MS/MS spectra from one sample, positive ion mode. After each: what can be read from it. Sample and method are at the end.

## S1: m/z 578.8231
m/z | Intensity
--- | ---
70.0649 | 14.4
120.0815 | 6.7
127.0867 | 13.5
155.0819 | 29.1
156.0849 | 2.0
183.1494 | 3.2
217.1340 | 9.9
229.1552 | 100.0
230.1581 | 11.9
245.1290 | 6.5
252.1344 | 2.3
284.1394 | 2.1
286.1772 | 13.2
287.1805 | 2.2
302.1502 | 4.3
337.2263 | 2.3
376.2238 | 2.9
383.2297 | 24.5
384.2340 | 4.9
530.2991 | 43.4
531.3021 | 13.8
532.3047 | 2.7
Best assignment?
Fragments with one fitting formula: 127.0867 C6H11N2O+, 70.0649 C4H8N+. No confident formula. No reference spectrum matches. It comes off at 5.2 min.

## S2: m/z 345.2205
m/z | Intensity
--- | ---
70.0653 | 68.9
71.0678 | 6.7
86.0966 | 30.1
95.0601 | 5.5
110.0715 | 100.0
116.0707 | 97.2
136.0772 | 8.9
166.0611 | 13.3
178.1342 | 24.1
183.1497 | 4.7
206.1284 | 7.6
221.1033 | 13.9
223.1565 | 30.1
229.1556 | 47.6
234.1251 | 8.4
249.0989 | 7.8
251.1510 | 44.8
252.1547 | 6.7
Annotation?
Fragments with one fitting formula: 116.0707 C5H10NO2+, 95.0601 C5H7N2+, 86.0966 C5H12N+, 70.0653 C4H8N+. No confident formula. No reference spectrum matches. It comes off at 5.6 min.

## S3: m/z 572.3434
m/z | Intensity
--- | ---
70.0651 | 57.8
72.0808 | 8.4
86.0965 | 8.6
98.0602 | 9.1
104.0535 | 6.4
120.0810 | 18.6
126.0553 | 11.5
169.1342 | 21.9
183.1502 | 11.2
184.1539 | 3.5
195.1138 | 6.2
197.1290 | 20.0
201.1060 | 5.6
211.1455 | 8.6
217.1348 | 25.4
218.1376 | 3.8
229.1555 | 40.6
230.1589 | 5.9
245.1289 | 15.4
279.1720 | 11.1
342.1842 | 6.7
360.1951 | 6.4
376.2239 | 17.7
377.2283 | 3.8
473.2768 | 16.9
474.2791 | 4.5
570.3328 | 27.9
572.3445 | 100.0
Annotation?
Tentatively CC(C)CC(NC(=O)C(Cc1ccccc1)NC(=O)C1CCCN1C(=O)C1CCCN1C(=O)C(N)C(C)C)C(=O)O or a related isomer (C30H45N5O6, [M+H]+). Likely class: Polypeptides. It comes off at 5.6 min.
Possible structures for C30H45N5O6 [M+H]+ (probability): 0.59 CC(C)CC(NC(=O)C(Cc1ccccc1)NC(=O)C1CCCN1C(=O)C1CCCN1C(=O)C(N)C(C)C)C(=O)O | 0.41 none of these
Peaks: 572.3445: precursor | 279.1720: C18H21N3+• | 245.1289: C14H17N2O2+ | 197.1290: C10H17N2O2+ | 169.1342: C9H17N2O+ | 126.0553: C6H8NO2+ | 120.0810: C8H10N+ | 98.0602: C5H8NO+ | 86.0965: C5H12N+ | 72.0808: C4H10N+ | 70.0651: C4H8N+

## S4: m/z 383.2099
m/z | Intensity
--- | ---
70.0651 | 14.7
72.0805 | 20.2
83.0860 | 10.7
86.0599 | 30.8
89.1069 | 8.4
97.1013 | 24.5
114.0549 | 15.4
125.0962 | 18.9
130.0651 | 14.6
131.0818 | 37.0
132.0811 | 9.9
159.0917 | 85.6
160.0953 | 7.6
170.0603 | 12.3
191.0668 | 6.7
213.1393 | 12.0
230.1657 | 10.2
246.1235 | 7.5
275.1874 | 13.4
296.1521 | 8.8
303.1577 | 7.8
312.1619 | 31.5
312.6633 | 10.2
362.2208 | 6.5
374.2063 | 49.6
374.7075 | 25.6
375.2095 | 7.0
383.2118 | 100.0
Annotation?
Fragments with one fitting formula: 159.0917 C10H11N2+, 132.0811 C9H10N+, 131.0818 C5H11N2O2+, 130.0651 C9H8N+, 125.0962 C8H13O+, 114.0549 C5H8NO2+, 97.1013 C7H13+, 89.1069 C4H13N2+, 86.0599 C4H8NO+, 83.0860 C6H11+, 72.0805 C4H10N+, 70.0651 C4H8N+. No confident formula. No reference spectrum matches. It comes off at 5.2 min.

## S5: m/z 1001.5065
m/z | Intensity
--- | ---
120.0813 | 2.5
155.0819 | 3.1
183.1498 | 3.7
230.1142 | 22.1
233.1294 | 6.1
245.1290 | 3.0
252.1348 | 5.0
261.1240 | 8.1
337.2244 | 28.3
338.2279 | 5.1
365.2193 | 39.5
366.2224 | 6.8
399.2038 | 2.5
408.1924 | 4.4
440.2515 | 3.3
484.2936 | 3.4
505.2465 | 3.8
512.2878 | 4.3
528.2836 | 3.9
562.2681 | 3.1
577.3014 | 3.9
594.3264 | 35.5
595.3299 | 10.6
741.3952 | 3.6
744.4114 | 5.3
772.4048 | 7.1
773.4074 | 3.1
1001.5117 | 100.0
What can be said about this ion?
Tentatively CCC(C)C(NC(=O)C1CCCN1C(=O)CNC(=O)C1CCCN1C(=O)C(Cc1ccccc1)NC(=O)C1CCCN1C(=O)C(N)Cc1ccc(O)cc1)C(=O)N1CCCC1C(=O)NC(CC(N)=O)C(=O)O or a related isomer (C50H68N10O12, [M+H]+). Likely class: Carboxylic acids and derivatives. It comes off at 5.5 min.
Possible structures for C50H68N10O12 [M+H]+ (probability): 0.38 CCC(C)C(NC(=O)C1CCCN1C(=O)CNC(=O)C1CCCN1C(=O)C(Cc1ccccc1)NC(=O)C1CCCN1C(=O)C(N)Cc1ccc(O)cc1)C(=O)N1CCCC1C(=O)NC(CC(N)=O)C(=O)O | 0.62 none of these
Peaks: 1001.5117: precursor | 261.1240: C14H17N2O3+ | 252.1348: C12H18N3O3+ | 245.1290: C14H17N2O2+ | 183.1498: C10H19N2O+ | 155.0819: C7H11N2O2+ | 120.0813: C8H10N+

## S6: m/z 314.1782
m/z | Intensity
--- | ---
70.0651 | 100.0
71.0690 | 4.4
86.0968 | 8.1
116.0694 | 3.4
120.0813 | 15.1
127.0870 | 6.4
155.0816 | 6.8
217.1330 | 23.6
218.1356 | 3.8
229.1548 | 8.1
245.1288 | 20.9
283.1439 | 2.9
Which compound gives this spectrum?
Fragments with one fitting formula: 120.0813 C8H10N+, 86.0968 C5H12N+, 70.0651 C4H8N+. Formula candidates: C16H28NO3S+ (score 0.18, explains 40%). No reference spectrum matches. It comes off at 5.1 min.

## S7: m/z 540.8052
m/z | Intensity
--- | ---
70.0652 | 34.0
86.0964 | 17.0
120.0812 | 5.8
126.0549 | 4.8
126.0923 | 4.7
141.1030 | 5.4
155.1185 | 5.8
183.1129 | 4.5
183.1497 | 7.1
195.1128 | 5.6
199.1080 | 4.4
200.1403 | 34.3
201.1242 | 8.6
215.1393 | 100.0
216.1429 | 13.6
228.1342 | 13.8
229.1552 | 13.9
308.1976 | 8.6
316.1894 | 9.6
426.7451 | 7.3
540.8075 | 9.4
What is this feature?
Fragments with one fitting formula: 120.0812 C8H10N+, 86.0964 C5H12N+, 70.0652 C4H8N+. No confident formula. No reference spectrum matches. It comes off at 5.5 min.

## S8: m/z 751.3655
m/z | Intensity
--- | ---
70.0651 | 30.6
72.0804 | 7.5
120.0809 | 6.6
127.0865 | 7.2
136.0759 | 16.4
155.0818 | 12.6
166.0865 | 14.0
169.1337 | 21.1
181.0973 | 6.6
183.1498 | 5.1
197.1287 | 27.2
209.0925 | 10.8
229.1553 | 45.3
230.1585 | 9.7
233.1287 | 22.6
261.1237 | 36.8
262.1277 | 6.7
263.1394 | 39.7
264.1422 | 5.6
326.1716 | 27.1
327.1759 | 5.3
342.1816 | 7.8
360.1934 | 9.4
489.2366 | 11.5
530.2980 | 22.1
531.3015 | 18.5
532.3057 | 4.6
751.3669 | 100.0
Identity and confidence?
Tentatively CC(C)C(NC(=O)C1CCCN1C(=O)C(N)Cc1ccc(O)cc1)C(=O)NC(CCC(=O)O)C(=O)N1CCCC1C(=O)NC(Cc1ccccc1)C(=O)O or a related isomer (C38H50N6O10, [M+H]+). It comes off at 5.3 min.
Possible structures for C38H50N6O10 [M+H]+ (probability): 0.51 CC(C)C(NC(=O)C1CCCN1C(=O)C(N)Cc1ccc(O)cc1)C(=O)NC(CCC(=O)O)C(=O)N1CCCC1C(=O)NC(Cc1ccccc1)C(=O)O | 0.04 CC(C)C(NC(=O)C(N)Cc1ccc(O)cc1)C(=O)N1CCCC1C(=O)NC(CCC(=O)O)C(=O)N1CCCC1C(=O)NC(Cc1ccccc1)C(=O)O | 0.45 none of these
Peaks: 751.3669: precursor | 489.2366: C29H33N2O5+ | 342.1816: C19H24N3O3+ | 263.1394: C14H19N2O3+ | 261.1237: C14H17N2O3+ | 233.1287: C13H17N2O2+ | 229.1553: C11H21N2O3+ | 209.0925: C10H13N2O3+ | 197.1287: C10H17N2O2+ | 183.1498: C10H19N2O+ | 181.0973: C9H13N2O2+ | 169.1337: C9H17N2O+ | 166.0865: C9H12NO2+ | 155.0818: C7H11N2O2+ | 136.0759: C8H10NO+ | 127.0865: C6H11N2O+ | 120.0809: C8H10N+ | 72.0804: C4H10N+ | 70.0651: C4H8N+

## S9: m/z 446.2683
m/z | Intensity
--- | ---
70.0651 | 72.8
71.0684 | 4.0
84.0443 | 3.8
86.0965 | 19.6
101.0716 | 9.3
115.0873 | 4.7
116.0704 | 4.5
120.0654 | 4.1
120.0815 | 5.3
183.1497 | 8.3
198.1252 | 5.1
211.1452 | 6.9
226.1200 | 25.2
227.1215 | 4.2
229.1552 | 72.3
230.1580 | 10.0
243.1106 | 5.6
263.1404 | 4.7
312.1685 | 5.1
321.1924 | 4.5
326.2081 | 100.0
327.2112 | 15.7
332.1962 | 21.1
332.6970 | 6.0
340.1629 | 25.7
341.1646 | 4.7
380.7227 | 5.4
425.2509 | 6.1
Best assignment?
Fragments with one fitting formula: 86.0965 C5H12N+, 70.0651 C4H8N+. No confident formula. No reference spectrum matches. It comes off at 5.6 min.

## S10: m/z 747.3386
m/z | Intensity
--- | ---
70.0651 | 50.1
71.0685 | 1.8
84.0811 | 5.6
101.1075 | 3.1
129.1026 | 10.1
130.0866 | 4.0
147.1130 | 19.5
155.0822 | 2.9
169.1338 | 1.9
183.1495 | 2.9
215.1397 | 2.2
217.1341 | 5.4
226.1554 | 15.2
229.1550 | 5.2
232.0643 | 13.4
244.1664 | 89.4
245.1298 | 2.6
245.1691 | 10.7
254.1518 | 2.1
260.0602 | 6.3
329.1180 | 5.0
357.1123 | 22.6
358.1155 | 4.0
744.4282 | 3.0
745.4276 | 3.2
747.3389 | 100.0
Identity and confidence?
Fragments with one fitting formula: 147.1130 C6H15N2O2+, 129.1026 C6H13N2O+, 84.0811 C5H10N+, 70.0651 C4H8N+. No confident formula. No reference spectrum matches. It comes off at 5.6 min.

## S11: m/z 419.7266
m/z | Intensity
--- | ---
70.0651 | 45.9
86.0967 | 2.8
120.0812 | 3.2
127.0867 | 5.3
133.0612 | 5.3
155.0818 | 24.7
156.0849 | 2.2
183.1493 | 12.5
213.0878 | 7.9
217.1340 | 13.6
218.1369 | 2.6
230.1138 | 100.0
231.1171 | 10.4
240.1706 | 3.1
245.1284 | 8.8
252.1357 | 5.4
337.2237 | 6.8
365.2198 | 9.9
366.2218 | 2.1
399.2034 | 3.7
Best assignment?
Fragments with one fitting formula: 127.0867 C6H11N2O+, 70.0651 C4H8N+. No confident formula. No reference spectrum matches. It comes off at 5.5 min.

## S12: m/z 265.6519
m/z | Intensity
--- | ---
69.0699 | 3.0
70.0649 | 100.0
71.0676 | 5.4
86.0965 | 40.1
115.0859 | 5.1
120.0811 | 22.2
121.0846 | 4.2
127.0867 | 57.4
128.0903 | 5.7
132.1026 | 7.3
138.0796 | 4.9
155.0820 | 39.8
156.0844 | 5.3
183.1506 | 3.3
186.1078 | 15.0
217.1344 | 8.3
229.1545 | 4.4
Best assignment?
No confident formula. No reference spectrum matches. It comes off at 5.3 min.

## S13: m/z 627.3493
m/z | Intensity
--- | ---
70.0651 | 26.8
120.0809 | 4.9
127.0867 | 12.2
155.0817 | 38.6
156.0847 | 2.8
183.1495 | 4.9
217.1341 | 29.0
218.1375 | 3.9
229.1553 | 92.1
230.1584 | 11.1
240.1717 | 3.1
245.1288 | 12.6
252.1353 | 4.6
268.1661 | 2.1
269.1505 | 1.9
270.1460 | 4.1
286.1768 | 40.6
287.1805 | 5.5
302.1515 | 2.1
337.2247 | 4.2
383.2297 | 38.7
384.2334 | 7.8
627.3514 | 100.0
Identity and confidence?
[M+H]+ of C32H46N6O7; probably Isoleucine, L-prolyl-phenylalanyl-prolylglycyl-prolyl-, CCC(C)C(NC(=O)C1CCCN1C(=O)CNC(=O)C1CCCN1C(=O)C(Cc1ccccc1)NC(=O)C1CCCN1)C(=O)O or a near isomer. Likely class: Polypeptides. It comes off at 5.1 min.
Possible structures for C32H46N6O7 [M+H]+ (probability): 0.71 Isoleucine, L-prolyl-phenylalanyl-prolylglycyl-prolyl-, CCC(C)C(NC(=O)C1CCCN1C(=O)CNC(=O)C1CCCN1C(=O)C(Cc1ccccc1)NC(=O)C1CCCN1)C(=O)O | 0.03 CC(C)CC(NC(=O)C1CCCN1C(=O)CNC(=O)C1CCCN1C(=O)C(Cc1ccccc1)NC(=O)C1CCCN1)C(=O)O (in silico) | 0.26 none of these
Peaks: 627.3514: precursor | 245.1288: C14H17N2O2+ | 229.1553: C11H21N2O3+ | 217.1341: C13H17N2O+ | 183.1495: C10H19N2O+ | 155.0817: C7H11N2O2+ | 127.0867: C6H11N2O+ | 120.0809: C8H10N+ | 70.0651: C4H8N+

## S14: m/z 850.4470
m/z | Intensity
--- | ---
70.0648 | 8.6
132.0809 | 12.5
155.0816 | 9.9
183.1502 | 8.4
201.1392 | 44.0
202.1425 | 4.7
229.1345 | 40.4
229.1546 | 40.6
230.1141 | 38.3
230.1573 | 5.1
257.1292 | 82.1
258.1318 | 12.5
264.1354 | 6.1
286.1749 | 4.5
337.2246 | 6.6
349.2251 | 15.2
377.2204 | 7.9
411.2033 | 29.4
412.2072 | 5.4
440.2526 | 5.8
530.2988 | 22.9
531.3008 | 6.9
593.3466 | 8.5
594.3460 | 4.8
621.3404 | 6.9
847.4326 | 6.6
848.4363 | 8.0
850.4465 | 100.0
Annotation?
Fragments with one fitting formula: 155.0816 C7H11N2O2+, 132.0809 C9H10N+, 70.0648 C4H8N+. No confident formula. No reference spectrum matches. It comes off at 5.5 min.

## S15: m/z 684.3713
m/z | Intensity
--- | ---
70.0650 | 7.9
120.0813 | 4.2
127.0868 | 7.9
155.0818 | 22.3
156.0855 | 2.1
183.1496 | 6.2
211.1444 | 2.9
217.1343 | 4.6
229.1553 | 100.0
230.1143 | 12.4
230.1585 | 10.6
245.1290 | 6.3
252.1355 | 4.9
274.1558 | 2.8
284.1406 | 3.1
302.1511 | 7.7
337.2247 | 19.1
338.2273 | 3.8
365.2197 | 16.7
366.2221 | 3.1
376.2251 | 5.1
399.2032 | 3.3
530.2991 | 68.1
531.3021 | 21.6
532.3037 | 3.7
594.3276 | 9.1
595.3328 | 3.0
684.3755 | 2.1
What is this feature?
C34H50N7O8+; most likely C34H49N7O8 as [M+H]+. No structure assigned. Likely class: Polypeptides. It comes off at 5.5 min.
Peaks: 684.3755: precursor | 594.3276: C32H44N5O6+ (loss of C2H6N2O2) | 245.1290: C14H17N2O2+ | 230.1143: C10H12N7+ | 229.1553: C11H21N2O3+ | 183.1496: C10H19N2O+ | 155.0818: C7H11N2O2+ | 127.0868: C6H11N2O+ | 120.0813: C8H10N+ | 70.0650: C4H8N+

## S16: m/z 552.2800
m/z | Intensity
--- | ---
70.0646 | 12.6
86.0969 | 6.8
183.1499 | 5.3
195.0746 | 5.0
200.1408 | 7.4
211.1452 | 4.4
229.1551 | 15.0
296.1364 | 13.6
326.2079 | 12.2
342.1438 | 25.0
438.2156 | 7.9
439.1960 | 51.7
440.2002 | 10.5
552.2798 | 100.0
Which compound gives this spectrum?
C27H39N5NaO6+; most likely C27H39N5O6 as [M+Na]+. No structure assigned. This scan alone may not settle the call. It comes off at 5.3 min.
Possible structures for C27H39N5O6 [M+Na]+ (probability): 0.04 CC(C)CC(NC(=O)C1CCCN1C(=O)C(Cc1ccccc1)NC(=O)C1CCCN1C(=O)CN)C(=O)O | 0.04 CCC(C)C(NC(=O)C1CCCN1C(=O)C(Cc1ccccc1)NC(=O)C1CCCN1C(=O)CN)C(=O)O | 0.04 CCC(C)C(NC(=O)C1CCCN1C(=O)C(Cc1ccccc1)NC(=O)CNC(=O)C1CCCN1)C(=O)O (in silico) | 0.88 none of these
Peaks: 552.2798: precursor | 342.1438: C18H20N3O4+ | 296.1364: C15H19N3NaO2+ | 200.1408: C12H19NNa+ | 183.1499: C10H19N2O+ | 86.0969: C5H12N+ | 70.0646: C4H8N+

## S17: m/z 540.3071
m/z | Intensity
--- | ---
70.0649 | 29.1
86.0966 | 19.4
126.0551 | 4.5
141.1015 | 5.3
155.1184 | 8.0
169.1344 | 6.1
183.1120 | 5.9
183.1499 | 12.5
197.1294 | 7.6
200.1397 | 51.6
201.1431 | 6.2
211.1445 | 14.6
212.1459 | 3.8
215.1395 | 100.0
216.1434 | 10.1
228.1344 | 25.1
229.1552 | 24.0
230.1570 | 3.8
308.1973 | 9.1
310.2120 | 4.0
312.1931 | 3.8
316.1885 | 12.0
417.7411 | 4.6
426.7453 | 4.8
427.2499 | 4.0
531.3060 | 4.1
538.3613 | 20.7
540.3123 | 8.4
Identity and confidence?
Fragments with one fitting formula: 86.0966 C5H12N+, 70.0649 C4H8N+. No confident formula. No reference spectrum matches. It comes off at 5.2 min.

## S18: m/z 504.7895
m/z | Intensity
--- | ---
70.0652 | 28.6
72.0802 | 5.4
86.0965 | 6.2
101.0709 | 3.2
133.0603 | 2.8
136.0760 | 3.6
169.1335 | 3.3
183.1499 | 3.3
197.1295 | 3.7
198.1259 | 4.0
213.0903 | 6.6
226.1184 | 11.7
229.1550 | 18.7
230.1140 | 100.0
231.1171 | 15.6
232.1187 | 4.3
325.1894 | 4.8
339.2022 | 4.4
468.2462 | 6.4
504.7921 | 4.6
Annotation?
Fragments with one fitting formula: 86.0965 C5H12N+, 72.0802 C4H10N+, 70.0652 C4H8N+. No confident formula. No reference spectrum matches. It comes off at 5.5 min.

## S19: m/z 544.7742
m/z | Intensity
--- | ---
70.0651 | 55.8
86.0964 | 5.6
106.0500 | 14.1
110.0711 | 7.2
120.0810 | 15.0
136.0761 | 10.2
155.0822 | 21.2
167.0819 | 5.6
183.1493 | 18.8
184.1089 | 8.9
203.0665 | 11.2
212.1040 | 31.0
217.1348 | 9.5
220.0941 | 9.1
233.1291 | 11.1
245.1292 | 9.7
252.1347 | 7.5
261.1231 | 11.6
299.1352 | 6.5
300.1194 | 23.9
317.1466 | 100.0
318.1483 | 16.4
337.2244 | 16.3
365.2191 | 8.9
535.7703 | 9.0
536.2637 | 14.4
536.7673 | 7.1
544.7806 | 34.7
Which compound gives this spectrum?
Fragments with one fitting formula: 136.0761 C8H10NO+, 120.0810 C8H10N+, 110.0711 C5H8N3+, 106.0500 C3H8NO3+, 86.0964 C5H12N+, 70.0651 C4H8N+. No confident formula. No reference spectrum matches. It comes off at 5.6 min.

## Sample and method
Sample origin: Burkholderia
Mass spectrometer: impact
Run details: strain: Burkholderia cenocepacia K56-2; extract: solid-phase extraction; time: 24 h; medium: LB
Data set: Burkholderia trimethoprim LB
